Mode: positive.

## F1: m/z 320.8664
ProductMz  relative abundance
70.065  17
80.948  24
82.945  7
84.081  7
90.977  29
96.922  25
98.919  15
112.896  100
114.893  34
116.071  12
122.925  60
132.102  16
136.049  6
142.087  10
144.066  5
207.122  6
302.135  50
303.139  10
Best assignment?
Likely inorganic or metal-containing ion. This scan alone may not settle the call. Estimated probability 0.78. It comes off at 0.2 min.

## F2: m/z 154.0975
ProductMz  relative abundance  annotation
95.060  100  C5H7N2+ from *CCc1c[nH]cn1
96.044  3
96.064  6
112.087  30  C5H10N3+ (C2H2O lost)
113.964  2
136.087  25  C7H10N3+ (H2O lost)
137.090  2
154.098  44  precursor
Which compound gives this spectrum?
[M+H]+ of C7H11N3O, probably N-Acetylhistamine, CC(=O)NCCc1c[nH]cn1. Estimated probability 0.88. It comes off at 0.3 min.
Ranked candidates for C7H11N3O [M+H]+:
- 0.88 N-Acetylhistamine, CC(=O)NCCc1c[nH]cn1
- 0.12 not listed

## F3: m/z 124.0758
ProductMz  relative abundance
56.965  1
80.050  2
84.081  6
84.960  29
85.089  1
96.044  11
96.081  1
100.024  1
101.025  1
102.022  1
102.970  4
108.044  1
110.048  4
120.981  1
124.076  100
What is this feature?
Likely formula C7H9NO ([M+H]+, ion C7H10NO+). It comes off at 0.3 min.

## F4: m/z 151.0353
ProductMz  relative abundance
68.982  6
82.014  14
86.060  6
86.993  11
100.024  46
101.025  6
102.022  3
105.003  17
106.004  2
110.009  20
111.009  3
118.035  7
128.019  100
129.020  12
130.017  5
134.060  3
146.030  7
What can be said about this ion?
Reads as magnesium adduct ion (MgC5H7N2O2+). Estimated probability 0.79. It comes off at 0.3 min.

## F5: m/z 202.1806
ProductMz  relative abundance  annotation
62.060  15  C2H8NO+
70.065  8  C4H8N+
84.081  6  C5H10N+
85.028  3  C4H5O2+
85.065  2  C5H9O+
98.984  4
100.076  13  C5H10NO+
102.091  43  C5H12NO+
103.095  3
112.087  3
129.102  4
130.086  2  C6H12NO2+ (C5H12 lost)
132.970  2
138.055  3
140.107  2  C8H14NO+ (C3H10O lost)
144.066  3
186.076  2
202.181  100  precursor
Identity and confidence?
[M+H]+ of C11H23NO2; a weak lead is 4-Hydroxy-1-(2-hydroxyethyl)-2,2,6,6-tetramethylpiperidine, CC1(C)CC(O)CC(C)(C)N1CCO or something close to it. Estimated probability 0.54. It comes off at 0.3 min.
Ranked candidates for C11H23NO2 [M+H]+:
- 0.26 4-Hydroxy-1-(2-hydroxyethyl)-2,2,6,6-tetramethylpiperidine, CC1(C)CC(O)CC(C)(C)N1CCO
- 0.74 not listed

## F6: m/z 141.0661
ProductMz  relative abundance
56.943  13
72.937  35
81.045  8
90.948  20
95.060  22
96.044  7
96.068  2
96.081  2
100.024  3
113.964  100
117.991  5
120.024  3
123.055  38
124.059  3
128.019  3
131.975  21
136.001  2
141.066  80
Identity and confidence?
Ion formula probably C6H9N2O2+. Much of the strong signal is not assigned to this ion. It comes off at 0.3 min.

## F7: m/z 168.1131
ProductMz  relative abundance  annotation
72.081  4  C4H10N+ (C4H4N2O lost)
84.960  6
95.060  100  C5H7N2+ (C3H7NO lost)
96.044  13  C5H6NO+ (C3H8N2 lost)
96.064  6
109.065  5  C7H9O+ (CH5N3 lost)
109.076  7  C6H9N2+ (C2H5NO lost)
112.087  31  C5H10N3+ (C3H4O lost)
128.019  14
130.982  4
140.035  4
144.998  12
146.030  9
147.025  7
150.055  31
150.103  28  C8H12N3+ (H2O lost)
152.071  23
168.113  50  precursor
What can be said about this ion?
Likely formula C8H13N3O ([M+H]+, ion C8H14N3O+). This scan alone may not settle the call. Estimated probability 0.88. It comes off at 0.3 min.
Ranked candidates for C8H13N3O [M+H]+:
- 0.16 N-[2-(1H-imidazol-5-yl)ethyl]propanamide, CCC(=O)NCCc1cnc[nH]1 (in silico)
- 0.84 not listed

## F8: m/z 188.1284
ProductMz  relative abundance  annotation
70.065  14  C4H8N+
72.081  26  C4H10N+
83.049  12  C5H7O+
84.081  20  C5H10N+
100.076  25  C5H10NO+ (C4H8O2 lost)
111.044  24  C6H7O2+ (C3H11NO lost)
112.076  11  C6H10NO+ (C3H8O2 lost)
116.071  15  C5H10NO2+ (C4H8O lost)
126.092  35  C7H12NO+ (C2H6O2 lost)
128.071  20  C6H10NO2+ (C3H8O lost)
130.050  17  C5H8NO3+ (C4H10 lost)
142.069  69
142.087  40  C7H12NO2+ (C2H6O lost)
142.123  33  C8H16NO+ (CH2O2 lost)
144.102  10  C7H14NO2+ (C2H4O lost)
146.081  48  C6H12NO3+ (C3H6 lost)
172.097  25  C8H14NO3+ (CH4 lost)
188.128  100  precursor
Identity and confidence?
Likely formula C9H17NO3 ([M+H]+, ion C9H18NO3+). Estimated probability 0.84. It comes off at 0.3 min.

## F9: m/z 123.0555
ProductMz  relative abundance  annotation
80.050  10  C5H6N+ (HNCO lost)
89.060  1
95.049  1
96.044  13  C5H6NO+ (HCN lost)
96.081  1
106.029  1  C6H4NO+ (NH3 lost)
107.073  5
112.039  1
123.055  100  precursor
Best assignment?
Likely formula C6H6N2O ([M+H]+, ion C6H7N2O+). Likely class: Pyridines and derivatives. Estimated probability 0.90. It comes off at 0.3 min.
Ranked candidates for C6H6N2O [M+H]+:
- 0.36 Nicotinamide, NC(=O)c1cccnc1
- 0.14 2-methanimidoylpyridin-3-ol, N=Cc1ncccc1O
- 0.08 4H-pyrrolo[1,2-e][1,2,5]oxadiazine, C1=NOc2cccn2C1
- 0.05 2-(methylideneamino)pyridin-3-ol, C=Nc1ncccc1O
- 0.05 6-methanimidoylpyridin-3-ol, N=Cc1ccc(O)cn1
- 0.32 not listed

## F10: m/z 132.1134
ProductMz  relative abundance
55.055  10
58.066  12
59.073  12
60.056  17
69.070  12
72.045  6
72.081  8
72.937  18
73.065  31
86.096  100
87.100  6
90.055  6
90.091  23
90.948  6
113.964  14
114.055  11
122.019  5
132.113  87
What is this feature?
Likely formula C5H13N3O ([M+H]+, ion C5H14N3O+). It comes off at 0.3 min.

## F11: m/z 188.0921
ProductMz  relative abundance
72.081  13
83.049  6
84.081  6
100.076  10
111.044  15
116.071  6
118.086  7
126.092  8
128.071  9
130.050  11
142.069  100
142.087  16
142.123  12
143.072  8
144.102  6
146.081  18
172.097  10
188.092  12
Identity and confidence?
Ion formula probably C8H14NO4+. This scan alone may not settle the call. It comes off at 0.3 min.

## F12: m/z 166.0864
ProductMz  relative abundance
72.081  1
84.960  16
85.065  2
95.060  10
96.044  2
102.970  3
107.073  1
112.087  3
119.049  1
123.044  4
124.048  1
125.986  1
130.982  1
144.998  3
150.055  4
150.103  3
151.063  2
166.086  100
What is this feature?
Likely formula C9H11NO2 ([M+H]+, ion C9H12NO2+). It comes off at 0.3 min.

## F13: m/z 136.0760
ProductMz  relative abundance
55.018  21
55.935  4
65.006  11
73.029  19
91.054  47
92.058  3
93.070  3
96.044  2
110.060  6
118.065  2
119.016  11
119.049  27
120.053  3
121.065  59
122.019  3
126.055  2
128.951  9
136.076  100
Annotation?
The ion is C8H10NO+. May be an in-source fragment. It comes off at 0.3 min.

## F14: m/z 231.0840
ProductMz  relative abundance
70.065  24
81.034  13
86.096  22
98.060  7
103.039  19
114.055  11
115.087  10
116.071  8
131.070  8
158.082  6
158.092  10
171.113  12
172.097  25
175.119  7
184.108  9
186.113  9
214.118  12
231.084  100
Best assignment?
By mass alone: 158.092 C6H12N3O2+, 158.082 C7H12NO3+, 131.070 C6H11O3+, 115.087 C5H11N2O+, 114.055 C5H8NO2+, 103.039 C4H7O3+, 98.060 C5H8NO+, 81.034 C5H5O+, 70.065 C4H8N+. Commonly read as 70.065 (proline immonium), though other structures fit. No formula scored well. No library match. It comes off at 0.4 min.

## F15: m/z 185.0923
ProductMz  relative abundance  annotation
60.045  10  C2H6NO+
70.065  55  C4H8N+
84.960  22
98.060  11  C5H8NO+ (C3H5NO2 lost)
114.957  10
116.972  11
117.980  16
127.123  19
128.071  15  C6H10NO2+ (C2H3NO lost)
128.107  47
128.951  17
149.071  33  C8H9N2O+ (2 H2O lost)
157.061  29  C6H9N2O3+ (C2H4 lost)
157.097  21  C7H13N2O2+ (CO lost)
163.940  11
167.082  36  C8H11N2O2+ (H2O lost)
170.129  44
185.092  100  precursor
Annotation?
Likely formula C8H12N2O3 ([M+H]+, ion C8H13N2O3+). Estimated probability 0.71. It comes off at 0.4 min.

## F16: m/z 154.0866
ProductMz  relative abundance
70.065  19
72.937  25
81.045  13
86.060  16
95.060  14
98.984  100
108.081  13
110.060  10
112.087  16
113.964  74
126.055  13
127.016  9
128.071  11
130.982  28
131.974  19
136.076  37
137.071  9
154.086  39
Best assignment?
Ion formula probably C8H12NO2+. This scan alone may not settle the call. It comes off at 0.4 min.

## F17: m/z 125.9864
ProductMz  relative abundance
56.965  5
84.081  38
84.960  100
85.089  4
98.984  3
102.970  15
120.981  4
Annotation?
Likely inorganic or metal-containing ion. Estimated probability 0.80. It comes off at 0.4 min.

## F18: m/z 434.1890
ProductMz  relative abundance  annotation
70.065  9  C4H8N+
72.081  24  C4H10N+
112.039  5  C5H6NO2+
112.112  6  C7H14N+
127.087  22  C6H11N2O+
151.087  4  C8H11N2O+
169.097  53  C8H13N2O2+
183.113  5  C9H15N2O2+
201.070  31
235.057  4
240.170  6  C12H22N3O2+
257.197  6  C12H25N4O2+
272.142  7  C12H22N3O2S+
306.130  6  C12H24N3O2S2+
323.157  14  C12H27N4O2S2+
392.178  5  C15H30N5O3S2+ (C2H2O lost)
416.178  9  C17H30N5O3S2+ (H2O lost)
434.189  100  precursor
What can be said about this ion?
Likely formula C17H31N5O4S2 ([M+H]+, ion C17H32N5O4S2+). Likely class: Carboxylic acids and derivatives. Estimated probability 0.87. It comes off at 0.4 min.

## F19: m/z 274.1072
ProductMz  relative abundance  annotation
84.081  1  C5H10N+
85.028  2  C4H5O2+
125.071  4
130.050  1  C5H8NO3+
130.086  1
131.082  2
159.027  4
159.077  2
215.094  26  C13H13NO2+•
216.097  4
230.102  2
232.923  1
232.956  1
256.118  1
258.133  1
259.081  1
259.093  2
274.107  100  precursor
Identity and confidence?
Ion formula probably C15H16NO4+. This scan alone may not settle the call. Estimated probability 0.69. It comes off at 0.4 min.

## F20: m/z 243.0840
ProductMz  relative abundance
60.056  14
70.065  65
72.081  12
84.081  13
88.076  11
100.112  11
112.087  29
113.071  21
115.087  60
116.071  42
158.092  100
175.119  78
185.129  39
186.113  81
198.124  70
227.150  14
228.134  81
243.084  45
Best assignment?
By mass alone: 113.071 C5H9N2O+, 112.087 C5H10N3+, 88.076 C4H10NO+, 84.081 C5H10N+, 72.081 C4H10N+, 70.065 C4H8N+. Commonly read as 70.065 (proline immonium), though other structures fit. No formula scored well. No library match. It comes off at 0.4 min.

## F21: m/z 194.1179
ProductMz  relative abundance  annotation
55.055  7  C4H7+
81.034  63  C5H5O+
87.044  4  C4H7O2+
89.060  14
94.065  22  C6H8N+
101.060  10  C5H9O2+ (C6H7N lost)
109.076  4
121.065  4  C8H9O+ (C3H7NO lost)
126.972  5
131.951  4
133.086  4
135.044  12  C8H7O2+ (C3H9N lost)
141.971  14
142.978  9
149.962  4
170.973  26
172.978  7
194.118  100  precursor
What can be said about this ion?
Ion formula probably C11H16NO2+. Estimated probability 0.86. It comes off at 0.4 min.

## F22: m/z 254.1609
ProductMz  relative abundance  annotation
70.065  5  C4H8N+
90.977  6
112.112  8  C7H14N+
120.081  6  C8H10N+
126.055  5  C6H8NO2+
164.071  9  C9H10NO2+ (C2H10N4 lost)
167.118  5  C9H15N2O+ (C2H5N3O lost)
168.113  7  C8H14N3O+ (C3H6N2O lost)
176.071  5
182.081  6
194.129  12  C10H16N3O+ (CH4N2O lost)
195.113  76  C10H15N2O2+ (CH5N3 lost)
196.117  7
213.923  8
232.922  6
237.135  9  C11H17N4O2+ (NH3 lost)
238.107  5
254.161  100  precursor
Best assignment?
Ion formula probably C11H20N5O2+. Estimated probability 0.57. It comes off at 0.4 min.
Ranked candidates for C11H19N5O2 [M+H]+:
- 0.31 Verpacamide A, NC(N)=NCCCC1NC(=O)C2CCCN2C1=O
- 0.69 not listed

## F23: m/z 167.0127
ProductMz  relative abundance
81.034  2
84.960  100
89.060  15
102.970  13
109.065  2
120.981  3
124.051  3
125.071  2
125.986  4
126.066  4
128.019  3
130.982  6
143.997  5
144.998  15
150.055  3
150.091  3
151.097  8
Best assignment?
Likely inorganic or metal-containing ion. Estimated probability 0.80. It comes off at 0.4 min.

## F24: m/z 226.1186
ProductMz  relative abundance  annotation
70.065  86  C4H8N+
84.045  17  C4H6NO+
84.081  7  C5H10N+
85.028  7  C4H5O2+
90.977  50
110.072  11  C5H8N3+
145.050  8
152.082  10  C7H10N3O+ (C3H6O2 lost)
158.964  7
163.940  10
167.082  10  C8H11N2O2+ (C2H5NO lost)
180.102  7
181.097  47  C9H13N2O2+ (CH3NO lost)
181.108  16
208.097  12
209.092  100  C10H13N2O3+ (NH3 lost)
210.096  11
226.119  24  precursor
Identity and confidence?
Likely formula C10H15N3O3 ([M+H]+, ion C10H16N3O3+). Likely class: Carboxylic acids and derivatives. Estimated probability 0.80. It comes off at 0.4 min.

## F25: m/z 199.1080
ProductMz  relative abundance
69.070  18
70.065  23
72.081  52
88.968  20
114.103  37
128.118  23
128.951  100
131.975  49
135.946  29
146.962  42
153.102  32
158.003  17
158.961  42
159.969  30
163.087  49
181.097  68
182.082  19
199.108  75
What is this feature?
Ion formula probably C9H15N2O3+. Much of the strong signal is not assigned to this ion. It comes off at 0.4 min.

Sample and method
Species: Homo sapiens
MS platform: Q Exactive
Run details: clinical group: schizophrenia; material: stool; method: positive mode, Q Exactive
Study: Schizophrenia and aging study
Accession: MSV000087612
